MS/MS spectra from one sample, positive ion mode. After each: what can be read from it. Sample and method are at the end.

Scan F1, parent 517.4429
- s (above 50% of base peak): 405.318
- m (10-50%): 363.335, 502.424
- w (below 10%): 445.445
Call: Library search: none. Formula: undetermined. Retention time: 2475 s.

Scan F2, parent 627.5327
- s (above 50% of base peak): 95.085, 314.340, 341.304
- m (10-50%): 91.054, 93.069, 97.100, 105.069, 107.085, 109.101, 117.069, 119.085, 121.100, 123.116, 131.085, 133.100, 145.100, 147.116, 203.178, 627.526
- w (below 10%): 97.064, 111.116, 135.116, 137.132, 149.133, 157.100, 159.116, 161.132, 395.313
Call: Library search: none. Formula: undetermined. Fragments with one fitting formula: 161.132 C12H17+, 159.116 C12H15+, 157.100 C12H13+, 147.116 C11H15+, 145.100 C11H13+, 137.132 C10H17+, 135.116 C10H15+, 133.100 C10H13+, 131.085 C10H11+, 123.116 C9H15+, 121.100 C9H13+, 119.085 C9H11+, 117.069 C9H9+, 111.116 C8H15+, 109.101 C8H13+, 107.085 C8H11+, 105.069 C8H9+, 97.100 C7H13+, 95.085 C7H11+, 93.069 C7H9+, 91.054 C7H7+. Retention time: 2805 s.

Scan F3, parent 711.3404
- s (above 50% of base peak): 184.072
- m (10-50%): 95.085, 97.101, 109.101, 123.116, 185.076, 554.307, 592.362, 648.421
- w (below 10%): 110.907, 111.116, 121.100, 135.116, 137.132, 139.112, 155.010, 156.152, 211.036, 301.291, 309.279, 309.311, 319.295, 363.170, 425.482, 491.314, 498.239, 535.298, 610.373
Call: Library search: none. Formula: undetermined. Fragments with one fitting formula: 137.132 C10H17+, 135.116 C10H15+, 123.116 C9H15+, 121.100 C9H13+, 111.116 C8H15+, 109.101 C8H13+, 97.101 C7H13+, 95.085 C7H11+. Retention time: 2727 s.

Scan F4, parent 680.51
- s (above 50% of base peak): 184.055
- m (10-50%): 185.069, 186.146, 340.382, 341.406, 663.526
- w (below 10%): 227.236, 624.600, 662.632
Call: Tentative composition C36H73NO8P+. The selected precursor is its M+2 isotope peak. Retention time: 2724 s.

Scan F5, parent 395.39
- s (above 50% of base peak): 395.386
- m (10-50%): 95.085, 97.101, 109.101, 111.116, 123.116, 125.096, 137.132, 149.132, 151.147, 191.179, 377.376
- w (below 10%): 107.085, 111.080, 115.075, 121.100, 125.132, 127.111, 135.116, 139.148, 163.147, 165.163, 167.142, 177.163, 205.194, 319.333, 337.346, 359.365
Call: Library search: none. Formula: undetermined. Fragments with one fitting formula: 167.142 C11H19O+, 165.163 C12H21+, 163.147 C12H19+, 151.147 C11H19+, 149.132 C11H17+, 139.148 C10H19+, 137.132 C10H17+, 135.116 C10H15+, 127.111 C8H15O+, 125.132 C9H17+, 125.096 C8H13O+, 123.116 C9H15+, 121.100 C9H13+, 115.075 C6H11O2+, 111.116 C8H15+, 111.080 C7H11O+, 109.101 C8H13+, 107.085 C8H11+, 97.101 C7H13+, 95.085 C7H11+. Retention time: 2585 s.

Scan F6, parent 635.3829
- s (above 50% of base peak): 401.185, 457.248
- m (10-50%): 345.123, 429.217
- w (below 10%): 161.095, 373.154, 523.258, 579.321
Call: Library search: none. Formula: undetermined. Retention time: 2528 s.

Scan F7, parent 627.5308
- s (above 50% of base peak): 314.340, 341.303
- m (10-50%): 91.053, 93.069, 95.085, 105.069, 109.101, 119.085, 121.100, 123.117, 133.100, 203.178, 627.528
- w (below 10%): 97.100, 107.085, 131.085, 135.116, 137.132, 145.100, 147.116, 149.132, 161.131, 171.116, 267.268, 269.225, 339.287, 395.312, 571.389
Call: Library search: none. Formula: undetermined. Fragments with one fitting formula: 161.131 C12H17+, 147.116 C11H15+, 135.116 C10H15+, 133.100 C10H13+, 131.085 C10H11+, 123.117 C9H15+, 121.100 C9H13+, 119.085 C9H11+, 109.101 C8H13+, 107.085 C8H11+, 105.069 C8H9+, 97.100 C7H13+, 95.085 C7H11+, 93.069 C7H9+, 91.053 C7H7+. Retention time: 2741 s.

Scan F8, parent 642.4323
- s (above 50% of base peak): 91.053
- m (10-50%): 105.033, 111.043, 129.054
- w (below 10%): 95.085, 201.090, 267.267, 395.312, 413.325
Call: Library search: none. Formula: undetermined. Fragments with one fitting formula: 129.054 C6H9O3+, 111.043 C6H7O2+, 91.053 C7H7+. Retention time: 2658 s.

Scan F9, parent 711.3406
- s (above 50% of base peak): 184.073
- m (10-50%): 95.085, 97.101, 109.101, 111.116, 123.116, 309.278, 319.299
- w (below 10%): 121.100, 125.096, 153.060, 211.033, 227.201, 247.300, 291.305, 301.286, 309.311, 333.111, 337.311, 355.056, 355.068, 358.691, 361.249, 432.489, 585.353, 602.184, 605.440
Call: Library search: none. Formula: undetermined. Fragments with one fitting formula: 123.116 C9H15+, 121.100 C9H13+, 111.116 C8H15+, 109.101 C8H13+, 97.101 C7H13+, 95.085 C7H11+. Retention time: 2595 s.

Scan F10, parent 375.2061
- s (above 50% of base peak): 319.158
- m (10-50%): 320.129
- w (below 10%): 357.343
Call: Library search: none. Formula: undetermined. Retention time: 2487 s.

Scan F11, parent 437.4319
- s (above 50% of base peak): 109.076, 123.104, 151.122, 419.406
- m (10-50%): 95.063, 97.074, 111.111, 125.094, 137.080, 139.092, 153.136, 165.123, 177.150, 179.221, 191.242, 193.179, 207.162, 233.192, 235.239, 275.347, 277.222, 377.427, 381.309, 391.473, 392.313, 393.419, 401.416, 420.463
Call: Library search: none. Formula: undetermined. Fragments with one fitting formula: 151.122 C9H15N2+, 137.080 C5H13O4+. Retention time: 2432 s.

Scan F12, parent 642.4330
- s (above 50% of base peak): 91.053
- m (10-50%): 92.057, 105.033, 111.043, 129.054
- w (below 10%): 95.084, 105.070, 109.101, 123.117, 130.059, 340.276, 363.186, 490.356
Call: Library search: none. Formula: undetermined. Fragments with one fitting formula: 129.054 C6H9O3+, 111.043 C6H7O2+, 109.101 C8H13+, 105.070 C8H9+, 95.084 C7H11+, 91.053 C7H7+. Retention time: 2471 s.

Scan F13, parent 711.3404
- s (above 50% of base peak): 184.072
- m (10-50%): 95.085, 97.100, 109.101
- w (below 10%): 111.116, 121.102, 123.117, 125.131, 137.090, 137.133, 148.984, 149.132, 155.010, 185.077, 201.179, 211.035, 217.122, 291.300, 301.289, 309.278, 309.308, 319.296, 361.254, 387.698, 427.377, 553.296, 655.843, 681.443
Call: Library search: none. Formula: undetermined. Fragments with one fitting formula: 149.132 C11H17+, 123.117 C9H15+, 111.116 C8H15+, 109.101 C8H13+, 97.100 C7H13+, 95.085 C7H11+. Retention time: 2662 s.

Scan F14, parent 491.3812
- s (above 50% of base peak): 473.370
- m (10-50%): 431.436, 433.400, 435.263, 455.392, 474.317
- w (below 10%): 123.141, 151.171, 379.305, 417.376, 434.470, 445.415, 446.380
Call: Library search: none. Formula: undetermined. Retention time: 2496 s.

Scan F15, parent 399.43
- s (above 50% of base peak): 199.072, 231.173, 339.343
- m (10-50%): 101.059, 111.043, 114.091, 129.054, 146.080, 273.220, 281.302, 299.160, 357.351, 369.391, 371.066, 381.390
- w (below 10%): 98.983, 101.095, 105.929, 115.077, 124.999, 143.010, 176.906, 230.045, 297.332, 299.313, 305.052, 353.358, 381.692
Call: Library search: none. Formula: undetermined. Fragments with one fitting formula: 146.080 C6H12NO3+, 129.054 C6H9O3+, 114.091 C6H12NO+. Retention time: 2402 s.

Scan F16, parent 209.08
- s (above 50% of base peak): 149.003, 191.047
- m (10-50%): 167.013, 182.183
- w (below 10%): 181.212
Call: Probably not a sample metabolite as such: calcium adduct ion, CaC5H17N2O4+. A better scan would help confirm this. Confidence 0.68. Retention time: 2613 s.

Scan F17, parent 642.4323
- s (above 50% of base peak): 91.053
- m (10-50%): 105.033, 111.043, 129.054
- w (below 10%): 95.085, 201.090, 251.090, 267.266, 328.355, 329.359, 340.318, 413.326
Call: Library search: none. Formula: undetermined. Fragments with one fitting formula: 129.054 C6H9O3+, 111.043 C6H7O2+, 91.053 C7H7+. Retention time: 2513 s.

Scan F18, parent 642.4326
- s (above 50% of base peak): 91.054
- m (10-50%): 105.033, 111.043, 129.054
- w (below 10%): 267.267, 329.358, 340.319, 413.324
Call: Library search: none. Formula: undetermined. Fragments with one fitting formula: 129.054 C6H9O3+, 111.043 C6H7O2+, 91.054 C7H7+. Retention time: 2589 s.

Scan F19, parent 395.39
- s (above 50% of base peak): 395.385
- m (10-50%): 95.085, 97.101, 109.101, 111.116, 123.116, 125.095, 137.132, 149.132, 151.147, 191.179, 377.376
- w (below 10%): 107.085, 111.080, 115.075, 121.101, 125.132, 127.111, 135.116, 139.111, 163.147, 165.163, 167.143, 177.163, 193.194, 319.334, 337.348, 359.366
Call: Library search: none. Formula: undetermined. Fragments with one fitting formula: 167.143 C11H19O+, 165.163 C12H21+, 163.147 C12H19+, 151.147 C11H19+, 149.132 C11H17+, 139.111 C9H15O+, 137.132 C10H17+, 135.116 C10H15+, 127.111 C8H15O+, 125.132 C9H17+, 125.095 C8H13O+, 123.116 C9H15+, 121.101 C9H13+, 115.075 C6H11O2+, 111.116 C8H15+, 111.080 C7H11O+, 109.101 C8H13+, 107.085 C8H11+, 97.101 C7H13+, 95.085 C7H11+. Retention time: 2665 s.

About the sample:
Organism: Homo sapiens
Mass spectrometer: LTQ Orbitrap Velos
Time: 0 h
Material: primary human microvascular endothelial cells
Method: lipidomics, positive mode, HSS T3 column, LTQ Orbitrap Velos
Treatment: mock infection
Extract: MPLEx chloroform phase (lipids)
Project: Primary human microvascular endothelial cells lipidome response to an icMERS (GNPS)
